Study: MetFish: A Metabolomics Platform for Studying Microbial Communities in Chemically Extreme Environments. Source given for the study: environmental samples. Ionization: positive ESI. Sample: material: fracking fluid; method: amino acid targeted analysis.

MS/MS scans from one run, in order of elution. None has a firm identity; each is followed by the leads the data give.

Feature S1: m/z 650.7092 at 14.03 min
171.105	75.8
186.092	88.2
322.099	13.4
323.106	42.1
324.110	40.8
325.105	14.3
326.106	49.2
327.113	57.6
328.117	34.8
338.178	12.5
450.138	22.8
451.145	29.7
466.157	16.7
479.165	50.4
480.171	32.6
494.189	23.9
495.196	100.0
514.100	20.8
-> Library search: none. No confident formula.

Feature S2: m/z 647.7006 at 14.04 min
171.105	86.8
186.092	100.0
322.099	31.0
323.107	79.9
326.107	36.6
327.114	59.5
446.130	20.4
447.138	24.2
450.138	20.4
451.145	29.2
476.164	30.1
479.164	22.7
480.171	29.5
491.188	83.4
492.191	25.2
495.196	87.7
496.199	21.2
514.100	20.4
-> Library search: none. No confident formula.

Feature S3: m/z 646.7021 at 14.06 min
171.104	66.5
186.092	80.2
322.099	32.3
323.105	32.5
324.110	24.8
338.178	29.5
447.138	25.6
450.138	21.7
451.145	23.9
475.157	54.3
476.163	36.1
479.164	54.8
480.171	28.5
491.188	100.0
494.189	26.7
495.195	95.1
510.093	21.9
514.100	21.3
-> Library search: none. No confident formula.

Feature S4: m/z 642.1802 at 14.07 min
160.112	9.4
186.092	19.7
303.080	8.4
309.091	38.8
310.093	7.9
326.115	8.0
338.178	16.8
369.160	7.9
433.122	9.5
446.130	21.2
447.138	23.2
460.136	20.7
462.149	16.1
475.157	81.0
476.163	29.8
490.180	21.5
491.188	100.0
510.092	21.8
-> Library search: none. Formula candidates: C24H37NO17P+, score 0.15. Small ions: 160.112 C11H14N+.

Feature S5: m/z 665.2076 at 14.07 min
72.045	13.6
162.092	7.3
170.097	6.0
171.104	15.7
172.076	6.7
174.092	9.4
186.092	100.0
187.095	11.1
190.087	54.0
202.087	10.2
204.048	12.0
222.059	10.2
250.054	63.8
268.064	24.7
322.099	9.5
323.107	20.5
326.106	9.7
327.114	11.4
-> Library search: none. No confident formula. Small ions: 72.045 C3H6NO+.

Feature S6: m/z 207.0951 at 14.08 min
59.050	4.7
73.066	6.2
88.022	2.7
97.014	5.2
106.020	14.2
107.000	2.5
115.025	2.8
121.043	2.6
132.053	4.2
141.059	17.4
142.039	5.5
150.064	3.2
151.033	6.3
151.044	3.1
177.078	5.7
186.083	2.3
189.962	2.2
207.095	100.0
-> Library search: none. No confident formula. Precursor loses C4H8 to 151.033.

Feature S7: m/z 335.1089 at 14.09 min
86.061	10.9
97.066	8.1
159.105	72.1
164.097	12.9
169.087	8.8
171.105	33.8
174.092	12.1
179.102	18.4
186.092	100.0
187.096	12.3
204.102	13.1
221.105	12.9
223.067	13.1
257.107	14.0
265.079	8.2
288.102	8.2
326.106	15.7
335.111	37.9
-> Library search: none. No confident formula. Small ions: 169.087 C9H13O3+, 97.066 C6H9O+, 86.061 C4H8NO+.

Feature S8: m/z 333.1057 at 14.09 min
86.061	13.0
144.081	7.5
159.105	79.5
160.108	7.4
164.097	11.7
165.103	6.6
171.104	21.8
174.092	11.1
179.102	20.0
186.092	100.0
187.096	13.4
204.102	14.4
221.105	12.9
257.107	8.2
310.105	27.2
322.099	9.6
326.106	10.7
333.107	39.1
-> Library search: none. No confident formula. Small ions: 165.103 C9H13N2O+, 144.081 C10H10N+, 86.061 C4H8NO+.

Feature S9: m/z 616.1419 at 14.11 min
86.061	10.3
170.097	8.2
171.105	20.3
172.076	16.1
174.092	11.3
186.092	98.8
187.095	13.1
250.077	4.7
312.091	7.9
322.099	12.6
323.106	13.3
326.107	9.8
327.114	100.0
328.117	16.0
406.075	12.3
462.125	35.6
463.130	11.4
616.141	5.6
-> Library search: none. No confident formula. Small ions: 86.061 C4H8NO+.

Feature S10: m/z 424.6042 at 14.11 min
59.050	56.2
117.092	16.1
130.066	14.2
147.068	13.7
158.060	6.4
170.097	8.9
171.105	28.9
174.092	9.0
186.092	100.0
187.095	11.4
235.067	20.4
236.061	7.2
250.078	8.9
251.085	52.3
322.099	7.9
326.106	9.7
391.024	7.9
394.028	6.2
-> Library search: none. No confident formula. Small ions: 130.066 C9H8N+, 117.092 C6H13O2+, 59.050 C3H7O+.

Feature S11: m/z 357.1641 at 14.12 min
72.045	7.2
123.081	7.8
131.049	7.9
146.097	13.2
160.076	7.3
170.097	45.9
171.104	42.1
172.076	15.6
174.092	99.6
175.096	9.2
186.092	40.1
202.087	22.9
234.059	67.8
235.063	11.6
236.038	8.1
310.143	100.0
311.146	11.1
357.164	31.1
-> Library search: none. No confident formula. Small ions: 146.097 C10H12N+, 123.081 C8H11O+, 72.045 C3H6NO+.

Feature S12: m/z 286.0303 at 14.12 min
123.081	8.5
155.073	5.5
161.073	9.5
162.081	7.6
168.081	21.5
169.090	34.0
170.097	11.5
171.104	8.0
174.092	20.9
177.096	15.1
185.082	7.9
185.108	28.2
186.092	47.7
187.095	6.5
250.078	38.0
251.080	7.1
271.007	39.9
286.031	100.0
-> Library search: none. No confident formula.

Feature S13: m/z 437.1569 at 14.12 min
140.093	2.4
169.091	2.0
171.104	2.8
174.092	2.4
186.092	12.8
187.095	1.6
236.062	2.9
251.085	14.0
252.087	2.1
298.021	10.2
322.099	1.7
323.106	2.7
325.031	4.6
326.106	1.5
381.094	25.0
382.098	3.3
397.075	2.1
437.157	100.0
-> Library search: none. No confident formula. Precursor loses C4H8 to 381.094.

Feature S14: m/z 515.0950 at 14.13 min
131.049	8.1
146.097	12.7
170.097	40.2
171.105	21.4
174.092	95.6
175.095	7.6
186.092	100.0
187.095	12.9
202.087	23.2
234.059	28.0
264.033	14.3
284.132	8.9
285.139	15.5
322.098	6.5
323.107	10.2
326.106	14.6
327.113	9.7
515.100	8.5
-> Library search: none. No confident formula. Small ions: 146.097 C10H12N+.

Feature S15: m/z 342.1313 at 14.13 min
56.966	17.2
91.071	9.0
146.097	9.6 "C10H12N+"
170.097	28.0
171.105	14.3
172.076	24.1 "C11H10NO+"
174.092	73.0
186.092	100.0 "C12H12NO+"
187.095	20.3
202.087	22.8 "C12H12NO2+"
231.064	23.8 "C11H12NaO4+"
234.059	26.2
240.070	8.6
240.233	10.1
252.069	18.7
326.105	7.7
338.178	8.2
342.133	10.0 "C17H21NNaO5+ (precursor)"
-> Tentative composition C17H21NNaO5+. Confidence 0.57.

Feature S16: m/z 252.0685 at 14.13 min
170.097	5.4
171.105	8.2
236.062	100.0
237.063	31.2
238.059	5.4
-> Tentative composition C12H14NO3S+. This scan alone may not settle the call.

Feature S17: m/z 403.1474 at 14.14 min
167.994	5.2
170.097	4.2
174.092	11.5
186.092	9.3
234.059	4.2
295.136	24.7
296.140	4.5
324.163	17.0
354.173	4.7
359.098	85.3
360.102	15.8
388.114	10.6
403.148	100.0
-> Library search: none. Formula candidates: C16H27N4O4S2+, score 0.08.

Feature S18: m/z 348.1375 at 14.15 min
72.045	5.8 "C3H6NO+"
131.049	6.2 "C9H7O+"
146.097	8.2 "C10H12N+"
156.081	6.8 "C11H10N+"
157.089	18.3 "C11H11N+•"
170.097	100.0
171.105	82.6
172.076	19.5 "C11H10NO+"
172.108	8.8
174.092	63.3
186.092	20.9 "C12H12NO+"
202.087	15.2 "C12H12NO2+"
234.059	58.0 "C12H12NO2S+"
235.063	6.5
289.101	16.7 "C15H17N2O2S+"
303.117	51.9 "C16H19N2O2S+"
304.120	6.0
333.078	6.6
-> Tentatively CN(C)c1cccc2c(S(=O)(=O)N3CCCC3C(N)=O)cccc12 or a related isomer (C17H21N3O3S, [M+H]+). Confidence 0.51.
Chance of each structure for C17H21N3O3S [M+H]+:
- CN(C)c1cccc2c(S(=O)(=O)N3CCCC3C(N)=O)cccc12, p=27%
- something else, p=73%

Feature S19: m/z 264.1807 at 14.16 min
55.055	18.3 "C4H7+"
57.034	24.6 "C3H5O+"
59.050	40.3 "C3H7O+"
69.071	25.0 "C5H9+"
73.066	20.8 "C4H9O+"
88.022	32.6
95.086	56.8 "C7H11+"
97.065	22.4 "C6H9O+"
99.081	96.5 "C6H11O+"
101.060	21.9 "C5H9O2+"
113.097	18.0 "C7H13O+"
156.081	21.1
157.089	100.0
160.076	27.7
172.076	60.0
192.946	20.3
223.069	18.7
250.077	34.0
-> Tentative composition C12H26NO5+. Confidence 0.55.

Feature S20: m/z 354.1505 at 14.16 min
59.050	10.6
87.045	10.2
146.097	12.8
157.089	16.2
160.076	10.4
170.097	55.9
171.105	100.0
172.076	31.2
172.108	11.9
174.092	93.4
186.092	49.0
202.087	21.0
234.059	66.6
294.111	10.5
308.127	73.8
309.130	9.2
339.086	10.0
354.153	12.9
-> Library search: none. No confident formula. Small ions: 146.097 C10H12N+, 87.045 C4H7O2+, 59.050 C3H7O+.

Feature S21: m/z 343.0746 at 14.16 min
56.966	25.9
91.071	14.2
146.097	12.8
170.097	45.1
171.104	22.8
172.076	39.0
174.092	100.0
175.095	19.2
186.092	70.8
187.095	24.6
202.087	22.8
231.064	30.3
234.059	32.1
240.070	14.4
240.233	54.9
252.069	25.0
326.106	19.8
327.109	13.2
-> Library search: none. No confident formula. Small ions: 146.097 C10H12N+.

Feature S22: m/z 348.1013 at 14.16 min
131.049	5.0 "C9H7O+"
146.097	7.1 "C10H12N+"
157.089	8.9
170.097	84.1
171.105	100.0
172.076	11.0 "C11H10NO+"
172.109	8.3
174.092	53.8
175.096	4.6
186.092	24.7 "C12H12NO+"
202.087	12.4 "C12H12NO2+"
234.059	67.2 "C12H12NO2S+"
235.063	7.0
239.155	8.6
289.101	10.1 "C15H17N2O2S+"
303.117	88.3
304.120	11.3
348.101	14.3 "C16H18N3O4S+ (precursor)"
-> Likely formula C16H17N3O4S ([M+H]+, ion C16H18N3O4S+). Confidence 0.77.

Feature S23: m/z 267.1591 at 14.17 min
95.086	27.5 "C7H11+"
97.066	35.1 "C6H9O+"
109.065	59.8 "C7H9O+"
113.060	47.1 "C6H9O2+"
121.102	46.1 "C9H13+"
123.081	97.7 "C8H11O+"
137.096	30.9 "C9H13O+"
159.044	41.5
167.994	57.1
169.086	59.3 "C9H13O3+"
178.946	100.0
194.941	32.3
195.942	64.4
203.092	32.9
209.118	45.2 "C12H17O3+"
223.006	33.6
249.025	37.6
250.077	52.0
-> Tentative composition C15H23O4+. Confidence 0.86.
Chance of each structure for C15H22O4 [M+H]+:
- Isoleptospermone, CCC(C)C(=O)C1C(=O)C(C)(C)C(=O)C(C)(C)C1=O, p=11%
- CC(=O)C=CC12OC1(C)C(OC(C)=O)CCC2(C)C, p=4%
- something else, p=85%

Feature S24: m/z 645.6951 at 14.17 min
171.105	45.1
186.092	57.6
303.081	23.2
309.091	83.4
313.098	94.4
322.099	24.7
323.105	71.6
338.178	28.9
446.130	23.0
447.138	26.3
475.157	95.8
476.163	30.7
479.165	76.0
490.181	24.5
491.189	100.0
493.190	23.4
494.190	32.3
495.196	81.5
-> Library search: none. No confident formula.

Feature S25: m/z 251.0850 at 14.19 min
171.091	4.0
171.104	4.1
236.062	79.0 "C11H12N2O2S+•"
237.063	11.9
251.085	100.0 "C12H15N2O2S+ (precursor)"
-> [M+H]+ of C12H14N2O2S, probably Dansylamide, CN(C)c1cccc2c(S(N)(=O)=O)cccc12. Likely class: Naphthalenes. Confidence 0.78.
Chance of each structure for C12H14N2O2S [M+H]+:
- Dansylamide, CN(C)c1cccc2c(S(N)(=O)=O)cccc12, p=78%
- something else, p=22%
